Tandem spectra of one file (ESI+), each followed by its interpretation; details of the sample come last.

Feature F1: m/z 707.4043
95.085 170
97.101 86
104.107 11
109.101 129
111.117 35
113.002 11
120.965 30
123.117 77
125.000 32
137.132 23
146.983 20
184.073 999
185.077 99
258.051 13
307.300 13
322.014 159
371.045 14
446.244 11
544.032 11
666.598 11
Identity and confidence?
Small ions: 123.117 C9H15+, 109.101 C8H13+, 97.101 C7H13+, 95.085 C7H11+. Retention 3502 s.

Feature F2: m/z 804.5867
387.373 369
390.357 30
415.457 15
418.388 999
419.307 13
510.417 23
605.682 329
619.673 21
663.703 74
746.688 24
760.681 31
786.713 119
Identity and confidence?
Composition C47H83NO7P+; not identified further. This scan alone may not settle the call. Retention 3510 s.

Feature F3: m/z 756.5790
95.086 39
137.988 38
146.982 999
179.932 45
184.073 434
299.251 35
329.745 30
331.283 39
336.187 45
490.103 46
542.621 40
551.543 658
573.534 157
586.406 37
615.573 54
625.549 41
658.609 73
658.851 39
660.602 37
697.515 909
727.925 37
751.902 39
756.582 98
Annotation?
Best ion formula, uncertain: C43H81NO7P+. The selected precursor is its M+2 isotope peak. (p = 0.65). Retention 3513 s.

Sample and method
Sample origin: Homo sapiens
Mass spectrometer: LTQ Orbitrap Velos
Study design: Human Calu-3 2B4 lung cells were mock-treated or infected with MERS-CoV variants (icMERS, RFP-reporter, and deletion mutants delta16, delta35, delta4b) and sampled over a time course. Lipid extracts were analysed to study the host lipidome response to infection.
Sample: material: Calu-3 2B4 cells; method: lipidomics, positive mode; time: 12 hours; treatment: MERS-CoV delta16 mutant infection
Study: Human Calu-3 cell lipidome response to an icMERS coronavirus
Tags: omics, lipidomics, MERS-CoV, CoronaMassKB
